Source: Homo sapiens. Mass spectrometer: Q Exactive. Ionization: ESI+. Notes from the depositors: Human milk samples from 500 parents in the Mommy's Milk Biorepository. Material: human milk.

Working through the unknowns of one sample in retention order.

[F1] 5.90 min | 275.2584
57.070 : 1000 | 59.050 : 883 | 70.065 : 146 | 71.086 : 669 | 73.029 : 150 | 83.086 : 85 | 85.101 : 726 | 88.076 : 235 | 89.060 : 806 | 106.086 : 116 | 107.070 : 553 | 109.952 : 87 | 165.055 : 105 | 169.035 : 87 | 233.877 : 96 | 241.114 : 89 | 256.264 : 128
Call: Fragments with one fitting formula: 107.070 C4H11O3+, 89.060 C4H9O2+, 85.101 C6H13+, 73.029 C3H5O2+, 71.086 C5H11+, 70.065 C4H8N+, 59.050 C3H7O+, 57.070 C4H9+. Often a marker: 89.060 (polyethylene glycol unit); isomers are possible. No confident formula. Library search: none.

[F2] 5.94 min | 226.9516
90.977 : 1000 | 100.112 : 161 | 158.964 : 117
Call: Probably not a sample metabolite as such: salt cluster ion, C3H3O6Na4+.

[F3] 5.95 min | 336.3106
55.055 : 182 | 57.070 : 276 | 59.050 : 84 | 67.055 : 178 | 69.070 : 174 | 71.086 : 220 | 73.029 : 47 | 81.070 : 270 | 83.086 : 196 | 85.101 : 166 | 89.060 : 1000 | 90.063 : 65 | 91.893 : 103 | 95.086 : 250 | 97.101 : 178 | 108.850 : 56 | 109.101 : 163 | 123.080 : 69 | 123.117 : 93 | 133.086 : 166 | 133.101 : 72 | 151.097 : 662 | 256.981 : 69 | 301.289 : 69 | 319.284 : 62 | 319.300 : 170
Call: [M+NH4]+ of C18H38O4; probably Triethylene Glycol Monododecyl Ether, CCCCCCCCCCCCOCCOCCOCCO or a near isomer.
Peak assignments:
  55.055 = C4H7+
  57.070 = C4H9+
  59.050 = C3H7O+
  67.055 = C5H7+
  69.070 = C5H9+
  71.086 = C5H11+
  73.029 = C3H5O2+
  81.070 = C6H9+
  83.086 = C6H11+
  85.101 = C6H13+
  95.086 = C7H11+
  97.101 = C7H13+
  109.101 = C8H13+
  123.080 = C8H11O+
  123.117 = C9H15+
  133.101 = C10H13+
  151.097 = C6H15O4+
Candidates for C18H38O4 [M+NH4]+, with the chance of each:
  0.75 Triethylene Glycol Monododecyl Ether, CCCCCCCCCCCCOCCOCCOCCO
  0.03 2-[2-[2-(10-methylundecoxy)ethoxy]ethoxy]ethanol, CC(C)CCCCCCCCCOCCOCCOCCO
  0.22 not listed

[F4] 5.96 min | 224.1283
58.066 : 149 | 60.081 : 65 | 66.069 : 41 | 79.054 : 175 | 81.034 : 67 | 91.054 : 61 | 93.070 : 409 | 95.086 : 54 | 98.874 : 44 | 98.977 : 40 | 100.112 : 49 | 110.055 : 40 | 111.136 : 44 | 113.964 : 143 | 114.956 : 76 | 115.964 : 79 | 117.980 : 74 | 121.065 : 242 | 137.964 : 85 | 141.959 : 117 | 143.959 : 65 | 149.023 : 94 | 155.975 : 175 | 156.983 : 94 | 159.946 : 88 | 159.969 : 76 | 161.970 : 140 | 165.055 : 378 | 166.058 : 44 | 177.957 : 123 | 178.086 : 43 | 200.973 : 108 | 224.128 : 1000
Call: Composition C12H18NO3+; not identified further. A better scan would help confirm this.
Peak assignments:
  58.066 = C3H8N+
  60.081 = C3H10N+
  79.054 = C6H7+
  81.034 = C5H5O+
  91.054 = C7H7+
  93.070 = C7H9+
  95.086 = C7H11+
  100.112 = C6H14N+
  121.065 = C8H9O+
  165.055 = C9H9O3+ loss of C3H9N
  178.086 = C10H12NO2+ loss of C2H6O
  224.128 = C12H18NO3+ precursor

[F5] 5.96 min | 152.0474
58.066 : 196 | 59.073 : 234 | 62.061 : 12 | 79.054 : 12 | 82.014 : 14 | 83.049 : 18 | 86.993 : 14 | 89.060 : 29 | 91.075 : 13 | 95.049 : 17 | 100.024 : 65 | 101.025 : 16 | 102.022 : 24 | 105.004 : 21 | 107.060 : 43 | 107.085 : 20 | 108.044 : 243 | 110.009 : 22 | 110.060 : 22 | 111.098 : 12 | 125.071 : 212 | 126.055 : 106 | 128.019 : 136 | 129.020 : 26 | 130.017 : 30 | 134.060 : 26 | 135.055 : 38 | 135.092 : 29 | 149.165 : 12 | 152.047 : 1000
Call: Composition C6H11KNO+; not identified further. This ion alone may not settle the call.

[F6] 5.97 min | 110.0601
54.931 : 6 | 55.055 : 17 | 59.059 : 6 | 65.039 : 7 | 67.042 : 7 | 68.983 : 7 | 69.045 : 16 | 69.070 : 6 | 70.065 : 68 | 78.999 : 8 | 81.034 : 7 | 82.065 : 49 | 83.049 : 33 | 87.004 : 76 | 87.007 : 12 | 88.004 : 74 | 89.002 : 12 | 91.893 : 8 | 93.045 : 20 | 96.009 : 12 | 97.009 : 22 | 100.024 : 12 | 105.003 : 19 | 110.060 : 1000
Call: Best ion formula, uncertain: C6H8NO+.

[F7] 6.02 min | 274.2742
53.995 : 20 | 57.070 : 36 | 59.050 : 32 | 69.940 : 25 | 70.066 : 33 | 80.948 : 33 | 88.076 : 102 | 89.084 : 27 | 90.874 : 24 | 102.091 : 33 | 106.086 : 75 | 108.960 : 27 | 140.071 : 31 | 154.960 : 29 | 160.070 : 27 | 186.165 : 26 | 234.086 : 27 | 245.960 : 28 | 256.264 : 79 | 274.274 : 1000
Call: [M+H]+ of C16H35NO2; a weak lead is Lauryldiethanolamine, CCCCCCCCCCCCN(CCO)CCO or something close to it.
Peak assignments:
  57.070 = C4H9+
  59.050 = C3H7O+
  70.066 = C4H8N+
  88.076 = C4H10NO+
  102.091 = C5H12NO+
  106.086 = C4H12NO2+
  256.264 = C16H34NO+ loss of H2O
  274.274 = C16H36NO2+ precursor
Candidates, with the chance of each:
  0.39 Lauryldiethanolamine, CCCCCCCCCCCCN(CCO)CCO as [M+H]+
  0.29 Palmitic acid, CCCCCCCCCCCCCCCC(=O)O as [M+NH4]+
  0.32 not listed

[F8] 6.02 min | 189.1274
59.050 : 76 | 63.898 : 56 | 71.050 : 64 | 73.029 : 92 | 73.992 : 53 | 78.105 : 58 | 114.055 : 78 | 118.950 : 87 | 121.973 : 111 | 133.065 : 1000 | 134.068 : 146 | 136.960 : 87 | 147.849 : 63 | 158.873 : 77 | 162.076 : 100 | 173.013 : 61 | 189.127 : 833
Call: Best ion formula, uncertain: C13H17O+.
Peak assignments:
  59.050 = C3H7O+
  71.050 = C4H7O+
  133.065 = C9H9O+ loss of C4H8
  189.127 = C13H17O+ precursor

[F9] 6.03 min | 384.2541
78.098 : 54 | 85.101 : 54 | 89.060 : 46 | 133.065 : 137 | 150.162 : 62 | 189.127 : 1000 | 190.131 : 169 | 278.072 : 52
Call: Ion C24H34NO3+, likely [M+NH4]+ of C24H30O3; structure open.
Peak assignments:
  85.101 = C6H13+
  133.065 = C9H9O+
  189.127 = C13H17O+

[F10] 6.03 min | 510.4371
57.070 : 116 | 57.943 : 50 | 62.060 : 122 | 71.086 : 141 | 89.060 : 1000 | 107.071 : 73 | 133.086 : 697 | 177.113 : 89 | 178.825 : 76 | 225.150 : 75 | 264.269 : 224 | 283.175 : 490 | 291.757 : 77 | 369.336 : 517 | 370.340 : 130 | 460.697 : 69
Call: Composition C27H60NO7+; not identified further. A better scan would help confirm this.
Peak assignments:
  57.070 = C4H9+
  71.086 = C5H11+
  107.071 = C4H11O3+
  225.150 = C13H21O3+
  264.269 = C18H34N+
  283.175 = C12H27O7+

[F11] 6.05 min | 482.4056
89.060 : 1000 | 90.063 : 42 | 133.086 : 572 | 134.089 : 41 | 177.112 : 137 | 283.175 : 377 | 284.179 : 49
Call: Ion C25H56NO7+, likely [M+NH4]+ of C25H52O7; structure open.
Peak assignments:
  283.175 = C12H27O7+
Candidates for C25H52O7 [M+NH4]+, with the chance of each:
  0.27 CCCCCCCCCCCCCOCCOCCOCCOCCOCCOCCO
  0.08 CCCCCCCCCCCC(C)OCCOCCOCCOCCOCCOCCO (in silico)
  0.65 not listed

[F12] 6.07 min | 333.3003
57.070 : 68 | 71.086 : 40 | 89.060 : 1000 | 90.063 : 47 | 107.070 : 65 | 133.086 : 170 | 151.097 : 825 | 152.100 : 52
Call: [M+H]+ of C19H40O4; a weak lead is 2-[2-(2-tridecoxyethoxy)ethoxy]ethanol, CCCCCCCCCCCCCOCCOCCOCCO or something close to it.
Peak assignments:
  57.070 = C4H9+
  71.086 = C5H11+
  107.070 = C4H11O3+
  151.097 = C6H15O4+
Candidates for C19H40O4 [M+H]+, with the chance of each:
  0.70 2-[2-(2-tridecoxyethoxy)ethoxy]ethanol, CCCCCCCCCCCCCOCCOCCOCCO
  0.30 not listed

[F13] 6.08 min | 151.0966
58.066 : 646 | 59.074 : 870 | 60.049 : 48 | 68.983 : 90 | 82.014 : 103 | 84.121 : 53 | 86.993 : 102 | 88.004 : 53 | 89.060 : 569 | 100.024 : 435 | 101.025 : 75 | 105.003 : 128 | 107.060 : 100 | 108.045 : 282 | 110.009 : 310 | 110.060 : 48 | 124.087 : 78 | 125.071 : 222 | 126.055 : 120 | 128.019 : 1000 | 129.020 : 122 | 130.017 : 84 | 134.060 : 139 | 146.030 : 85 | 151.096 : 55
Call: Best ion formula, uncertain: C6H15O4+. Much of the strong signal is not assigned to this ion.

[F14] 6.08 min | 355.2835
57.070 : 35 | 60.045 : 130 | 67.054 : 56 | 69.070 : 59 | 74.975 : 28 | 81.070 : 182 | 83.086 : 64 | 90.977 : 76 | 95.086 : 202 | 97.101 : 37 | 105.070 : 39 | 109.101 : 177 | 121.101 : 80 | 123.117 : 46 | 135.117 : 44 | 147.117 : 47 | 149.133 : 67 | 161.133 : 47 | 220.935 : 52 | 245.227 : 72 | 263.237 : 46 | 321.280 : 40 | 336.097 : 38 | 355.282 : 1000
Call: Fragments with one fitting formula: 149.133 C11H17+, 147.117 C11H15+, 135.117 C10H15+, 123.117 C9H15+, 121.101 C9H13+, 109.101 C8H13+, 105.070 C8H9+, 97.101 C7H13+, 95.086 C7H11+, 83.086 C6H11+, 81.070 C6H9+, 69.070 C5H9+, 67.054 C5H7+, 60.045 C2H6NO+, 57.070 C4H9+. No confident formula. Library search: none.

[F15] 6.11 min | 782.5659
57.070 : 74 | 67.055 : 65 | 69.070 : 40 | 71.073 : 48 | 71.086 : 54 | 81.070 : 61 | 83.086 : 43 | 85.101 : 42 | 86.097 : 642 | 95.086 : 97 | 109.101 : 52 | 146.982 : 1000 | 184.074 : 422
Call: Ion C42H82NNaO8P+, likely [M+Na]+ of C42H82NO8P; structure open. Class: Glycerophospholipids.
Peak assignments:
  57.070 = C4H9+
  67.055 = C5H7+
  69.070 = C5H9+
  71.086 = C5H11+
  81.070 = C6H9+
  83.086 = C6H11+
  85.101 = C6H13+
  86.097 = C5H12N+
  95.086 = C7H11+
  109.101 = C8H13+
  146.982 = C2H5NaO4P+
